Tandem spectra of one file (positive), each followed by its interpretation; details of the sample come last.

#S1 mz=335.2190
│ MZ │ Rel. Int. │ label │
│ 335.2188 │ 999 │ C18H32NaO4+ (precursor) │
│ 95.0855 │ 36 │ C7H11+ │
│ 53.0746 │ 20 │  │
│ 70.0407 │ 18 │  │
│ 87.0907 │ 18 │  │
│ 50.8966 │ 16 │  │
What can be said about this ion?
Ion formula probably C18H32NaO4+. Elutes at 5.9 min.

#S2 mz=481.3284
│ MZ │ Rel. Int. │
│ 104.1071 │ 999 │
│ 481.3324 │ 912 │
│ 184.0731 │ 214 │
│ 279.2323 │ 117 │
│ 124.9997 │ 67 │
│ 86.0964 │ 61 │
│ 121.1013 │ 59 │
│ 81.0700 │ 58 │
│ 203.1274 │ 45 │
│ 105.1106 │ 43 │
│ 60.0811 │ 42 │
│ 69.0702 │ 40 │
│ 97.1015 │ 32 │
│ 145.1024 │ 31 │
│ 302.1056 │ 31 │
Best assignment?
By mass alone: 121.1013 C9H13+, 104.1071 C5H14NO+, 86.0964 C5H12N+, 81.0700 C6H9+. Often a marker: 104.1071 (choline); isomers are possible. No confident formula. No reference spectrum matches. Elutes at 6.0 min.

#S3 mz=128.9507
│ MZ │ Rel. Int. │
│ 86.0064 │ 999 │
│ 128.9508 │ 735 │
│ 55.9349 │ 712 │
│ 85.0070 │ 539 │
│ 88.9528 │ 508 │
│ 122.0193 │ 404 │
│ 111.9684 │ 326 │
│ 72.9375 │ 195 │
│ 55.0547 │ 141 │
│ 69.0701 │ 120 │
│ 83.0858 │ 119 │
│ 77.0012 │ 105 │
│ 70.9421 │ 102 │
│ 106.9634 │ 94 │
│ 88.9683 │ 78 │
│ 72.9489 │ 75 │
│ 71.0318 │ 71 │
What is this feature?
Reads as inorganic or metal-containing ion. Elutes at 6.0 min.

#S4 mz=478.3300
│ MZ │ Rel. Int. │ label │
│ 104.1070 │ 999 │ C5H14NO+ │
│ 478.3283 │ 673 │ C24H49NO6P+ (precursor) │
│ 86.0965 │ 516 │ C5H12N+ │
│ 125.0000 │ 334 │ C2H6O4P+ │
│ 184.0737 │ 290 │ C5H15NO4P+ │
│ 437.1915 │ 125 │  │
│ 181.0261 │ 110 │ C5H10O5P+ │
│ 118.0668 │ 84 │  │
│ 81.0699 │ 84 │ C6H9+ │
│ 69.0704 │ 81 │ C5H9+ │
│ 331.0924 │ 78 │  │
│ 290.6998 │ 73 │  │
│ 240.1009 │ 71 │  │
│ 52.9170 │ 56 │  │
Best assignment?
C24H49NO6P+; most likely C24H48NO6P as [M+H]+. No structure assigned. Class: Glycerophospholipids. Elutes at 6.0 min.

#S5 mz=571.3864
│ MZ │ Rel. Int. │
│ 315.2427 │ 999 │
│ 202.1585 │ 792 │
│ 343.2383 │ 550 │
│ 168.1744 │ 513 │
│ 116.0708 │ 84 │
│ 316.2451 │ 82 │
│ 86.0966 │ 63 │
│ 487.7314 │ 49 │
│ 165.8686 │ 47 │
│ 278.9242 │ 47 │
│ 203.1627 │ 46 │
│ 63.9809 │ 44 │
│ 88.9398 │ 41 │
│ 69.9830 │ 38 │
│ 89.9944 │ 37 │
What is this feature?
By mass alone: 168.1744 C11H22N+, 116.0708 C5H10NO2+, 86.0966 C5H12N+. No confident formula. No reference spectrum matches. Elutes at 6.1 min.

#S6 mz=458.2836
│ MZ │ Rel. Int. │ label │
│ 149.0961 │ 999 │ C10H13O+ │
│ 159.0918 │ 539 │ C10H11N2+ │
│ 101.0421 │ 413 │ C5H9S+ │
│ 329.2250 │ 407 │ C17H33N2O2S+ │
│ 458.2852 │ 315 │ C26H40N3O2S+ (precursor) │
│ 109.1011 │ 311 │ C8H13+ │
│ 411.3238 │ 273 │  │
│ 119.0856 │ 263 │ C9H11+ │
│ 95.0855 │ 258 │ C7H11+ │
│ 175.1481 │ 256 │ C13H19+ │
│ 130.0650 │ 252 │ C9H8N+ │
│ 121.1015 │ 237 │ C9H13+ │
│ 161.1325 │ 229 │ C12H17+ │
│ 189.1632 │ 225 │ C14H21+ │
│ 187.1481 │ 214 │ C14H19+ │
│ 187.0896 │ 206 │ C8H15N2OS+ │
│ 177.1642 │ 196 │ C13H21+ │
│ 341.2243 │ 191 │  │
│ 118.0684 │ 184 │ C5H12NS+ │
│ 147.1170 │ 183 │ C11H15+ │
│ 150.0996 │ 174 │  │
│ 55.0548 │ 173 │ C4H7+ │
What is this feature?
Ion formula probably C26H40N3O2S+. This ion alone may not settle the call. Elutes at 6.1 min.

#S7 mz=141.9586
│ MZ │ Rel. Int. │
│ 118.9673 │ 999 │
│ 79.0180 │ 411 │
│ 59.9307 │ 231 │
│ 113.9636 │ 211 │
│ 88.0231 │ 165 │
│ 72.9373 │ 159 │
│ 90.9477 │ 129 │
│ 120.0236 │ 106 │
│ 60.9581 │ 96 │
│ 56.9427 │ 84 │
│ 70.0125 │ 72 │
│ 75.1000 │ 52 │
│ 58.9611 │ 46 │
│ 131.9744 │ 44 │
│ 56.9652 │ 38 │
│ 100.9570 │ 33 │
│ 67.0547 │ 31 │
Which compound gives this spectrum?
Reads as inorganic or metal-containing ion. Elutes at 6.1 min.

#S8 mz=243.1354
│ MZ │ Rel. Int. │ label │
│ 243.1369 │ 999 │ C14H20NaO2+ (precursor) │
│ 173.1329 │ 170 │ C13H17+ (loss of CH3NaO2) │
│ 145.1016 │ 128 │ C11H13+ (loss of C3H7NaO2) │
│ 197.1322 │ 116 │  │
│ 187.1487 │ 108 │  │
│ 95.0857 │ 95 │ C7H11+ │
│ 133.1011 │ 77 │ C10H13+ │
│ 211.0049 │ 71 │  │
│ 58.9835 │ 68 │  │
│ 89.8778 │ 66 │  │
│ 86.0038 │ 61 │  │
Annotation?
Ion formula probably C14H20NaO2+. A better scan would help confirm this. Elutes at 6.1 min.
Possible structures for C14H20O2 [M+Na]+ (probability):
- 2-Phenylethyl hexanoate, CCCCCC(=O)OCCc1ccccc1, p=0.15
- not listed, p=0.85

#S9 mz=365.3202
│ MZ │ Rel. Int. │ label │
│ 365.3202 │ 999 │ C27H41+ (precursor) │
│ 95.0854 │ 135 │ C7H11+ │
│ 133.1010 │ 135 │ C10H13+ │
│ 159.1170 │ 135 │ C12H15+ │
│ 161.1328 │ 128 │ C12H17+ │
│ 145.1010 │ 122 │ C11H13+ │
│ 81.0699 │ 99 │ C6H9+ │
│ 93.0696 │ 98 │ C7H9+ │
│ 69.0701 │ 96 │ C5H9+ │
│ 105.0701 │ 96 │ C8H9+ │
│ 147.1162 │ 83 │ C11H15+ │
│ 121.1008 │ 79 │ C9H13+ │
│ 173.1312 │ 75 │  │
│ 229.1963 │ 73 │  │
│ 107.0855 │ 70 │ C8H11+ │
│ 213.1638 │ 67 │ C16H21+ │
│ 119.0855 │ 66 │ C9H11+ │
│ 240.2453 │ 64 │  │
│ 227.1798 │ 63 │ C17H23+ │
│ 124.0892 │ 56 │  │
│ 71.0859 │ 48 │ C5H11+ │
What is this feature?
Tentatively 24-oxocholesterol (LMST01010133), CC(C)C(=O)CCC(C)C1CCC2C3CC=C4CC(O)CCC4(C)C3CCC12C or a related isomer (C27H44O2, [M+H-2H2O]+). Class: Steroids and steroid derivatives. Elutes at 6.1 min.
Possible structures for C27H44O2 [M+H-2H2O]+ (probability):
- CC(C=O)CCCC(C)C1CCC2C3=CCC4CC(O)CCC4(C)C3CCC21C, p=0.11
- 24-oxocholesterol (LMST01010133), CC(C)C(=O)CCC(C)C1CCC2C3CC=C4CC(O)CCC4(C)C3CCC12C, p=0.09
- 22-ketocholesterol, CC(C)CCC(=O)C(C)C1CCC2C3CC=C4CC(O)CCC4(C)C3CCC12C, p=0.07
- 9,10-Secocholesta-5(10),6,8-triene-3,25-diol, CC1=C(C=CC2=CCCC3(C)C2CCC3C(C)CCCC(C)(C)O)C(O)CCC1, p=0.06
- CC(CCCC1(O)CC1)C1CCC2C3CC=C4CC(O)CCC4(C)C3CCC12C, p=0.04
- not listed, p=0.63

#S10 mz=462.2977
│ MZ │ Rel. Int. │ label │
│ 308.2940 │ 999 │ C20H38NO+ │
│ 290.2842 │ 766 │ C20H36N+ │
│ 462.3018 │ 389 │ C23H45NO6P+ (precursor) │
│ 444.2865 │ 312 │ C23H43NO5P+ (loss of H2O) │
│ 95.0853 │ 291 │ C7H11+ │
│ 81.0701 │ 223 │ C6H9+ │
│ 109.1011 │ 169 │ C8H13+ │
│ 121.1013 │ 168 │ C9H13+ │
│ 67.0547 │ 166 │ C5H7+ │
│ 126.0219 │ 152 │  │
│ 70.0654 │ 97 │ C4H8N+ │
│ 135.1169 │ 97 │ C10H15+ │
│ 69.0701 │ 96 │ C5H9+ │
│ 388.2593 │ 86 │  │
│ 337.2524 │ 80 │  │
│ 93.0698 │ 74 │ C7H9+ │
│ 79.0546 │ 67 │ C6H7+ │
│ 98.9837 │ 60 │ H4O4P+ │
│ 107.0858 │ 59 │ C8H11+ │
│ 133.1007 │ 54 │ C10H13+ │
│ 91.0541 │ 52 │ C7H7+ │
│ 83.0855 │ 49 │ C6H11+ │
Annotation?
Probably LPE O-18:3, C23H44NO6P, as [M+H]+. Elutes at 6.2 min.

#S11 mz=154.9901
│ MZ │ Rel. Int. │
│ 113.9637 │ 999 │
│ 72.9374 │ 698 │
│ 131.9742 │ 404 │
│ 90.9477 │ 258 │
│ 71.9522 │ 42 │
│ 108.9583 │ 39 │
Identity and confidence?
Reads as inorganic or metal-containing ion. Elutes at 6.2 min.

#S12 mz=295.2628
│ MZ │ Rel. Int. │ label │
│ 245.2263 │ 999 │ C18H29+ (loss of CH6O2) │
│ 81.0701 │ 966 │ C6H9+ │
│ 95.0856 │ 927 │ C7H11+ │
│ 263.2362 │ 740 │ C18H31O+ (loss of CH4O) │
│ 83.0857 │ 728 │ C6H11+ │
│ 97.1013 │ 696 │ C7H13+ │
│ 109.1011 │ 588 │ C8H13+ │
│ 67.0547 │ 580 │ C5H7+ │
│ 69.0702 │ 557 │ C5H9+ │
│ 93.0701 │ 547 │ C7H9+ │
│ 121.1013 │ 542 │ C9H13+ │
│ 147.1167 │ 455 │ C11H15+ │
│ 135.1166 │ 430 │ C10H15+ │
│ 119.0854 │ 419 │ C9H11+ │
│ 133.1016 │ 419 │ C10H13+ │
│ 55.0548 │ 407 │ C4H7+ │
│ 149.1326 │ 361 │ C11H17+ │
│ 161.1327 │ 348 │ C12H17+ │
│ 277.2161 │ 345 │  │
│ 107.0856 │ 308 │ C8H11+ │
│ 123.1169 │ 306 │ C9H15+ │
│ 105.0701 │ 290 │ C8H9+ │
Best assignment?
Tentatively the lipid FA 18:1;O methyl ester (C19H36O3, [M+H-H2O]+). Elutes at 6.2 min.

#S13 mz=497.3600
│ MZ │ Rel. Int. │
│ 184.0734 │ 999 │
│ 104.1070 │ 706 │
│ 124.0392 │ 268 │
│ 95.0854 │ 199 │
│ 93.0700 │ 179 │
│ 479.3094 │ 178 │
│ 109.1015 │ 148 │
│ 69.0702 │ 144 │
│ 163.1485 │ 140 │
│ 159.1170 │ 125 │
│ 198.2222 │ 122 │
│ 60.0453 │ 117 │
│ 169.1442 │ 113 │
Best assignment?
By mass alone: 169.1442 C8H17N4+, 163.1485 C12H19+, 159.1170 C12H15+, 124.0392 C6H6NO2+, 109.1015 C8H13+, 104.1070 C5H14NO+, 95.0854 C7H11+, 93.0700 C7H9+, 69.0702 C5H9+. Often a marker: 104.1070 (choline); isomers are possible. No confident formula. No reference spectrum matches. Elutes at 6.2 min.

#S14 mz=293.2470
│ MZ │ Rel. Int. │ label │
│ 81.0700 │ 999 │ C6H9+ │
│ 95.0855 │ 954 │ C7H11+ │
│ 109.1012 │ 578 │ C8H13+ │
│ 67.0546 │ 514 │ C5H7+ │
│ 293.2470 │ 269 │ C19H33O2+ (precursor) │
│ 123.1168 │ 256 │ C9H15+ │
│ 151.1119 │ 224 │ C10H15O+ │
│ 107.0856 │ 188 │ C8H11+ │
│ 93.0700 │ 175 │ C7H9+ │
│ 121.1010 │ 168 │ C9H13+ │
│ 243.2112 │ 139 │ C18H27+ (loss of CH6O2) │
│ 261.2218 │ 129 │ C18H29O+ (loss of CH4O) │
│ 83.0858 │ 129 │ C6H11+ │
│ 69.0703 │ 128 │ C5H9+ │
│ 119.0855 │ 126 │ C9H11+ │
│ 135.1167 │ 124 │ C10H15+ │
│ 159.1170 │ 121 │ C12H15+ │
│ 145.1012 │ 120 │ C11H13+ │
│ 95.0491 │ 114 │ C6H7O+ │
│ 275.2006 │ 109 │  │
│ 149.1327 │ 96 │ C11H17+ │
│ 97.1011 │ 95 │ C7H13+ │
What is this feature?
Tentatively the lipid FA 18:3 methyl ester (C19H32O2, [M+H]+). Elutes at 6.2 min.

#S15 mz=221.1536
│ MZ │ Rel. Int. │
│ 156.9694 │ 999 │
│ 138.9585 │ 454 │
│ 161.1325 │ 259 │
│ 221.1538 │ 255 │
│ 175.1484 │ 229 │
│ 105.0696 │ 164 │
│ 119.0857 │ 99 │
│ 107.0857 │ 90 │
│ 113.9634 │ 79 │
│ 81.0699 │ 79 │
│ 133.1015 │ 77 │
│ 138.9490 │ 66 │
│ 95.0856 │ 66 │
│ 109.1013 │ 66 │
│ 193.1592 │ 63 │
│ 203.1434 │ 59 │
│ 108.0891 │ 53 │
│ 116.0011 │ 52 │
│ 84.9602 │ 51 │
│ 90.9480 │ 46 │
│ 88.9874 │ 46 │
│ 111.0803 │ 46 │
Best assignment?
Ion formula probably C14H21O2+. Much of the strong signal is not assigned to this ion. Elutes at 6.3 min.

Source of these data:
Organism: Mus musculus
Mass spectrometer: Q Exactive
Preparation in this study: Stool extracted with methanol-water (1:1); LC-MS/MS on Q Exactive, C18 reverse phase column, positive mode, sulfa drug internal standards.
Latitude and longitude as deposited: 42.06 N, 87.67 W
Treatment: MV
Extract: methanol-water (1:1)
Sleep: sleep deprivation
Material: stool
Strain: C57BL/6N
Method: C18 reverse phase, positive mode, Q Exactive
Time: surgery
Study: ONR Primary - Stool
Tags: sleep, GNPS, ONR, Stool, Metabolomics
